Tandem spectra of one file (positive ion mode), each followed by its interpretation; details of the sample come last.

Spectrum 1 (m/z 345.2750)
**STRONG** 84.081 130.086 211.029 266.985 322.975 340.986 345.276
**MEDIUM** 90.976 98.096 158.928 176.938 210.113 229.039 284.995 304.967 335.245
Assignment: Fragments with one fitting formula: 130.086 C6H12NO2+, 98.096 C6H12N+, 84.081 C5H10N+. Possible markers: 84.081 (lysine or pipecolate immonium). Observed at 222 s.

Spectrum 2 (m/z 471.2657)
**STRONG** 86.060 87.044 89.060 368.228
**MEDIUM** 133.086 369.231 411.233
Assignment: Fragments with one fitting formula: 133.086 C6H13O3+, 89.060 C4H9O2+, 87.044 C4H7O2+, 86.060 C4H8NO+. Possible markers: 133.086 (polyethylene glycol unit), 89.060 (polyethylene glycol unit). Observed at 138 s.

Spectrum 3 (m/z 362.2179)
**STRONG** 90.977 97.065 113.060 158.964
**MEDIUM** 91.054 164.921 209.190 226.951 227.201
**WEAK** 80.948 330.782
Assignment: Fragments with one fitting formula: 113.060 C6H9O2+, 97.065 C6H9O+, 91.054 C7H7+. Observed at 295 s.

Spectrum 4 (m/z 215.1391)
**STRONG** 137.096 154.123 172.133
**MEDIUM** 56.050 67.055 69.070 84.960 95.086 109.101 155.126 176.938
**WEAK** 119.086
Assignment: Likely Dethiobiotin, CC1NC(=O)NC1CCCCCC(=O)O (C10H18N2O3, [M+H]+). (p = 0.78). Observed at 158 s.
Peak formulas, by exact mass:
- 56.050 C3H6N+ (loss of C7H13NO3)
- 67.055 C5H7+ (loss of C5H12N2O3)
- 69.070 C5H9+ (loss of C5H10N2O3)
- 95.086 C7H11+ (loss of C3H8N2O3)
- 109.101 C8H13+ (loss of C2H6N2O3)
- 119.086 C9H11+ (loss of CH8N2O3)
- 137.096 C9H13O+ (loss of CH6N2O2)
- 154.123 C9H16NO+ (loss of CH3NO2)
- 172.133 C9H18NO2+ (loss of HNCO)
Possible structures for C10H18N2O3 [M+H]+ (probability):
- Dethiobiotin, CC1NC(=O)NC1CCCCCC(=O)O, p=0.78
- not listed, p=0.22

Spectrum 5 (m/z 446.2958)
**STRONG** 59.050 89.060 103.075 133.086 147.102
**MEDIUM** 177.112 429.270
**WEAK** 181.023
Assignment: Likely nonaethylene glycol monomethyl ether, COCCOCCOCCOCCOCCOCCOCCOCCOCCO (C19H40O10, [M+NH4]+). Likely class: Organooxygen compounds. (p = 0.74). Observed at 178 s.
Peak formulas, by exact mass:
- 59.050 C3H7O+
- 89.060 C4H9O2+
- 103.075 C5H11O2+
- 133.086 C6H13O3+
- 147.102 C7H15O3+
- 177.112 C8H17O4+
- 429.270 C19H41O10+ (loss of NH3)
Possible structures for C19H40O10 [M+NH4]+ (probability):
- nonaethylene glycol monomethyl ether, COCCOCCOCCOCCOCCOCCOCCOCCOCCO, p=0.74
- not listed, p=0.26

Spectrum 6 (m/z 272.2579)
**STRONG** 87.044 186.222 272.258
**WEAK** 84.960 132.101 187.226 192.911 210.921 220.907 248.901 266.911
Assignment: [M]+ of C16H34NO2; probably 3-carboxypropyl-decyl-dimethylazanium, CCCCCCCCCC[N+](C)(C)CCCC(=O)O or a near isomer. Likely class: Fatty Acyls. (p = 0.75). Observed at 274 s.
Peak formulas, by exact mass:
- 87.044 C4H7O2+ (loss of C12H27N)
- 132.101 C6H14NO2+ (loss of C10H20)
- 186.222 C12H28N+ (loss of C4H6O2)
- 272.258 precursor
Possible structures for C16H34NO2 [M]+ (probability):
- 3-carboxypropyl-decyl-dimethylazanium, CCCCCCCCCC[N+](C)(C)CCCC(=O)O, p=0.75
- not listed, p=0.25

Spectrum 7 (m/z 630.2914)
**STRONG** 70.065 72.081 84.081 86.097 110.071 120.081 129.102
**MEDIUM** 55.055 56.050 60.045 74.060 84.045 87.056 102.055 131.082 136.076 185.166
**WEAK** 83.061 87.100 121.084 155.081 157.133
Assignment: Ranked ion formulas (unconfirmed): C34H40N5O7+ (94% of fragment height). Fragments with one fitting formula: 136.076 C8H10NO+, 131.082 C5H11N2O2+, 129.102 C6H13N2O+, 120.081 C8H10N+, 110.071 C5H8N3+, 102.055 C4H8NO2+, 87.056 C3H7N2O+, 86.097 C5H12N+, 84.081 C5H10N+, 84.045 C4H6NO+, 74.060 C3H8NO+, 72.081 C4H10N+, 70.065 C4H8N+, 60.045 C2H6NO+, 56.050 C3H6N+, 55.055 C4H7+. Possible markers: 120.081 (phenylalanine immonium), 110.071 (histidine immonium), 86.097 (leucine or isoleucine immonium). Observed at 261 s.

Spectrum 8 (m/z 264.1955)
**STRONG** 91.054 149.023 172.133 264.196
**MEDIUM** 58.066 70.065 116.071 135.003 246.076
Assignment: C16H26NO2+; most likely C16H26NO2 as [M]+. No structure assigned. (p = 0.70). Observed at 164 s.
Peak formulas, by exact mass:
- 58.066 C3H8N+
- 70.065 C4H8N+ (loss of C12H18O2)
- 91.054 C7H7+ (loss of C9H19NO2)
- 116.071 C5H10NO2+ (loss of C11H16)
- 172.133 C9H18NO2+ (loss of C7H8)
- 264.196 precursor
Possible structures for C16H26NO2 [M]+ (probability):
- CCCCOC(=O)CC[N+](C)(C)Cc1ccccc1 (in silico), p=0.14
- CCCCOC(=O)C(C)[N+](C)(C)Cc1ccccc1 (in silico), p=0.04
- not listed, p=0.82

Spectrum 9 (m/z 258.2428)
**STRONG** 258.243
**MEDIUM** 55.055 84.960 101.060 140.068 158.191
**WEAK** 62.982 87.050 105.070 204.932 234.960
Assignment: Best ion formula, uncertain: C15H32NO2+. Observed at 231 s.

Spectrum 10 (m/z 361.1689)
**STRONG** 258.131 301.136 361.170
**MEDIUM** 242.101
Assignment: Ranked ion formulas (unconfirmed): C18H25N4O2S+ (66% of fragment height). Observed at 35 s.

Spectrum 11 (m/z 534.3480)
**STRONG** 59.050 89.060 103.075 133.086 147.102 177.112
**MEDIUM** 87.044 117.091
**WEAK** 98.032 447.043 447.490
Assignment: Likely COCCOCCOCCOCCOCCOCCOCCOCCOCCOCCOCCO (C23H48O12, [M+NH4]+). (p = 0.72). Observed at 190 s.
Peak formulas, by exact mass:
- 59.050 C3H7O+
- 87.044 C4H7O2+
- 89.060 C4H9O2+
- 103.075 C5H11O2+
- 117.091 C6H13O2+
- 133.086 C6H13O3+
- 147.102 C7H15O3+
- 177.112 C8H17O4+
Possible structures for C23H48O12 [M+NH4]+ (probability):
- COCCOCCOCCOCCOCCOCCOCCOCCOCCOCCOCCO, p=0.72
- not listed, p=0.28

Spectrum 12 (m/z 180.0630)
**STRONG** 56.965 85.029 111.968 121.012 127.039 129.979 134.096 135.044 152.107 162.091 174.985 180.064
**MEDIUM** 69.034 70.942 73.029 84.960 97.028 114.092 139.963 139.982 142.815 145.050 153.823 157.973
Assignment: Ion formula C7H11NNaO3+; adduct and structure open. Another ion of the same compound would help confirm this. Some main peaks are unassigned, so the spectrum may be mixed. Observed at 34 s.

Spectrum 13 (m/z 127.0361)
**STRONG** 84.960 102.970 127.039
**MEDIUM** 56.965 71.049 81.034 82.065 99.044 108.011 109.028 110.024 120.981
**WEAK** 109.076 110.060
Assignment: Likely inorganic or metal-containing ion. (p = 0.80). Observed at 25 s.

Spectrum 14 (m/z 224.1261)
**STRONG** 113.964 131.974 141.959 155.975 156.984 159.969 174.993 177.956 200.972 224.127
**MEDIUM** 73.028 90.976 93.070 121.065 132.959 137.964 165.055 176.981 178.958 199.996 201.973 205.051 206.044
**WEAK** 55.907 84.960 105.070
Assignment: Likely inorganic or metal-containing ion. (p = 0.80). Observed at 203 s.

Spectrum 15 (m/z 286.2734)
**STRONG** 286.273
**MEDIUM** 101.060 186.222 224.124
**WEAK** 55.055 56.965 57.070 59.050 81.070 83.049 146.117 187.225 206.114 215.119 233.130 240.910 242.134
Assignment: C17H36NO2+; most likely C17H36NO2 as [M]+. No structure assigned. (p = 0.77). Observed at 280 s.
Peak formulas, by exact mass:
- 55.055 C4H7+
- 57.070 C4H9+
- 59.050 C3H7O+
- 81.070 C6H9+
- 83.049 C5H7O+
- 101.060 C5H9O2+ (loss of C12H27N)
- 146.117 C7H16NO2+ (loss of C10H20)
- 186.222 C12H28N+ (loss of C5H8O2)
- 286.273 precursor
Possible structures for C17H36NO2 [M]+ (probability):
- CCCCCCCCCC[N+](C)(C)CCCCC(=O)O (in silico), p=0.19
- not listed, p=0.81

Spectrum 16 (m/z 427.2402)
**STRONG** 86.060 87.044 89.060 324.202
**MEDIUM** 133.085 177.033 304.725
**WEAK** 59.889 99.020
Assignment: Fragments with one fitting formula: 89.060 C4H9O2+, 87.044 C4H7O2+, 86.060 C4H8NO+. Possible markers: 89.060 (polyethylene glycol unit). Observed at 121 s.
